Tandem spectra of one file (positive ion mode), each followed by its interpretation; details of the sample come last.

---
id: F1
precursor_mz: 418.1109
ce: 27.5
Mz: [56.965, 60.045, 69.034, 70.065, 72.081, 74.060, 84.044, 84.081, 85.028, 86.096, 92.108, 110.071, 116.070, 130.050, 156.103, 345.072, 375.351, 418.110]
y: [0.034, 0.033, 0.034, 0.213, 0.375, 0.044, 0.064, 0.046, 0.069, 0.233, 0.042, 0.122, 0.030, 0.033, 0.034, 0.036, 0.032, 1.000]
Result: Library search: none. No formula scored well. By mass alone: 130.050 C5H8NO3+, 116.070 C5H10NO2+, 110.071 C5H8N3+, 86.096 C5H12N+, 85.028 C4H5O2+, 84.081 C5H10N+, 84.044 C4H6NO+, 74.060 C3H8NO+, 72.081 C4H10N+, 70.065 C4H8N+, 69.034 C4H5O+, 60.045 C2H6NO+.

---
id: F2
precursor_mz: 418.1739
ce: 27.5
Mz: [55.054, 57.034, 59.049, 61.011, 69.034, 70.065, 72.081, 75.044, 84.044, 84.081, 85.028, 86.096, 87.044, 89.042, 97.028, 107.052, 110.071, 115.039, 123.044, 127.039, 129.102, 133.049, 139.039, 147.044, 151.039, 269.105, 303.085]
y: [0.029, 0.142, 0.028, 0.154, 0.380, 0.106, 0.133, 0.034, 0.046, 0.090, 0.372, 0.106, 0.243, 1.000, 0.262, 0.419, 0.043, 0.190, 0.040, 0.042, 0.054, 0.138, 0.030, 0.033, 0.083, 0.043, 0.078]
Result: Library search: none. Ranked ion formulas (unconfirmed): C15H32NO10S+ (91% of fragment height). By mass alone: 133.049 C5H9O4+, 129.102 C6H13N2O+, 115.039 C5H7O3+, 97.028 C5H5O2+, 87.044 C4H7O2+, 86.096 C5H12N+, 85.028 C4H5O2+, 84.081 C5H10N+, 72.081 C4H10N+, 70.065 C4H8N+, 69.034 C4H5O+, 57.034 C3H5O+.

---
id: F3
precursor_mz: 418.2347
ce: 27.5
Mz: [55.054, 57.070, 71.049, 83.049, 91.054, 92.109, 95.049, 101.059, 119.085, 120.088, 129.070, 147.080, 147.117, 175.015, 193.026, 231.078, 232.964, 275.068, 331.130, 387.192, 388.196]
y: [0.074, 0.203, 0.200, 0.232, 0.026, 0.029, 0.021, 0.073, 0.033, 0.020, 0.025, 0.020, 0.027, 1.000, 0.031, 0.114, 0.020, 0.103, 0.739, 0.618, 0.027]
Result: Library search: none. Ranked ion formulas (unconfirmed): C20H37NO6P+ (93% of fragment height). If right, neutral C20H36NO6P, [M+H]+. Under C20H37NO6P+: fragments: 387.192 C19H32O6P+, 331.130 C15H24O6P+, 275.068 C11H16O6P+, 231.078 C10H16O4P+, 175.015 C6H8O4P+, 101.059 C5H9O2+, 83.049 C5H7O+, 71.049 C4H7O+, 57.070 C4H9+, 55.054 C4H7+. Losses from the precursor: CH5N to 387.192.

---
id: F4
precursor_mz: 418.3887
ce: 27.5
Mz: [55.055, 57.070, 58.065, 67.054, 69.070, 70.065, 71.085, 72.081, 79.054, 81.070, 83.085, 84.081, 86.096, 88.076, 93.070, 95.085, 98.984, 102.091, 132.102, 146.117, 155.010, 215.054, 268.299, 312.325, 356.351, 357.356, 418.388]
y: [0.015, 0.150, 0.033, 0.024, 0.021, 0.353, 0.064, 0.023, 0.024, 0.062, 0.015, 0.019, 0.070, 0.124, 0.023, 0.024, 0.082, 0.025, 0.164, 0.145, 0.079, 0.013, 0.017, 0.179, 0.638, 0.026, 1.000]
assignment: [null, "C4H9+", "C3H8N+", null, null, "C4H8N+", "C5H11+", null, null, "C6H9+", null, null, "C5H12N+", "C4H10NO+", null, null, null, null, "C6H14NO2+", "C7H16NO2+", null, null, null, "C20H42NO+", "C22H46NO2+ (C2H6O2 lost)", null, "precursor"]
Result: [M+H]+ of C24H51NO4; probably CCCCCCCCCCCCCCCCN(CCOCCO)CCOCCO or a near isomer. Class: Organonitrogen compounds. Confidence 0.73.
Ranked candidates for C24H51NO4 [M+H]+: 0.73 CCCCCCCCCCCCCCCCN(CCOCCO)CCOCCO; 0.27 something else

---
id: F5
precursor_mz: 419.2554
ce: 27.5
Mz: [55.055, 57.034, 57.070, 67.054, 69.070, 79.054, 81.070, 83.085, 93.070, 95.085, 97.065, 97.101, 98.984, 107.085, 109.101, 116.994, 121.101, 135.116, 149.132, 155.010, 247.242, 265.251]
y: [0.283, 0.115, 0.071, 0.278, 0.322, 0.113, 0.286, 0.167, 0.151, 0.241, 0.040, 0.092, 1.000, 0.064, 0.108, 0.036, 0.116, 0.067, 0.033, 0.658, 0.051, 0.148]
assignment: ["C4H7+", "C3H5O+", "C4H9+", "C5H7+", "C5H9+", "C6H7+", "C6H9+", "C6H11+", "C7H9+", "C7H11+", "C6H9O+", "C7H13+", "H4O4P+", "C8H11+", "C8H13+", null, "C9H13+", "C10H15+", null, "C3H8O5P+", "C18H31+", "C18H33O+"]
Result: [M+H]+ of C21H39O6P; a weak lead is CPA(18:1(9Z)/0:0), CCCCCCCCC=CCCCCCCCC(=O)OCC1COP(=O)(O)O1 or something close to it. Class: Glycerophospholipids. Confidence 0.50.

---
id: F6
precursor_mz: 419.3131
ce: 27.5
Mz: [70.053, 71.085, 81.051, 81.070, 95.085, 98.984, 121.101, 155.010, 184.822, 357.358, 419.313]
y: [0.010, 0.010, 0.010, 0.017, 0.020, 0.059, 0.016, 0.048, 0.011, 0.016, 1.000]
assignment: [null, "C5H11+", null, "C6H9+", "C7H11+", null, "C9H13+", null, null, null, "precursor"]
Result: Best ion formula, uncertain: C24H44NaO4+. Confidence 0.51.

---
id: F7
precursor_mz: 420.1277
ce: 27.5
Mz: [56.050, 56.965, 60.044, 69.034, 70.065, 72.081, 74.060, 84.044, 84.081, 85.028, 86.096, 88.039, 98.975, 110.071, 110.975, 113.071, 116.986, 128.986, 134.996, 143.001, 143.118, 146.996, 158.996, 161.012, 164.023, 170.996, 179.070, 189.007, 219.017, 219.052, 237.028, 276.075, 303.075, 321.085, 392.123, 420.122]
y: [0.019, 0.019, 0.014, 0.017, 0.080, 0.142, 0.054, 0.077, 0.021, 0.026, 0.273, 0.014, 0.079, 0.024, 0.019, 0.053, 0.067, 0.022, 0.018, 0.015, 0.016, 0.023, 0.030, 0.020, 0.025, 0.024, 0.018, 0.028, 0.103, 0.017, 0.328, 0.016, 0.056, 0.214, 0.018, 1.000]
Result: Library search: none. No formula scored well. By mass alone: 113.071 C5H9N2O+, 110.071 C5H8N3+, 86.096 C5H12N+, 85.028 C4H5O2+, 84.081 C5H10N+, 84.044 C4H6NO+, 74.060 C3H8NO+, 72.081 C4H10N+, 70.065 C4H8N+, 69.034 C4H5O+, 56.050 C3H6N+.

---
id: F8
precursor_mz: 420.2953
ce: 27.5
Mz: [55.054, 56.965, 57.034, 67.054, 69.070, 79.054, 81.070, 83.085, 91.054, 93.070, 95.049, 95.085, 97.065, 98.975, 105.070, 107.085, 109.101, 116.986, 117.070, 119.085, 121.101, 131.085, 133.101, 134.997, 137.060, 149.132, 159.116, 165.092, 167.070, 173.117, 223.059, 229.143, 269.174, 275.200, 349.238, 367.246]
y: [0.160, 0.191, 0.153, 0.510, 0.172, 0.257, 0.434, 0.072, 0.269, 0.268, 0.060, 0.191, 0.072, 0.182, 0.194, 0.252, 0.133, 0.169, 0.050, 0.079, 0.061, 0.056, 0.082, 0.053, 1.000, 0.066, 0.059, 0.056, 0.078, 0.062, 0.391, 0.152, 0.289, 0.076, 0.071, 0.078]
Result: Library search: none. Ranked ion formulas (unconfirmed): C21H42NO7+ (82% of fragment height). Under C21H42NO7+: fragment formulas: 367.246 C21H35O5+, 349.238 C21H33O4+, 275.200 C18H27O2+, 229.143 C12H21O4+, 173.117 C9H17O3+, 167.070 C9H11O3+, 159.116 C12H15+, 149.132 C11H17+, 137.060 C8H9O2+, 133.101 C10H13+, 131.085 C10H11+, 121.101 C9H13+, 119.085 C9H11+, 117.070 C9H9+, 109.101 C8H13+, 107.085 C8H11+, 105.070 C8H9+, 97.065 C6H9O+, 95.085 C7H11+, 95.049 C6H7O+, 93.070 C7H9+, 91.054 C7H7+, 83.085 C6H11+, 81.070 C6H9+, 79.054 C6H7+, 69.070 C5H9+, 67.054 C5H7+, 57.034 C3H5O+, 55.054 C4H7+.

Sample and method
Study organism: Manihot esculenta
Mass spectrometer: Q Exactive
Project: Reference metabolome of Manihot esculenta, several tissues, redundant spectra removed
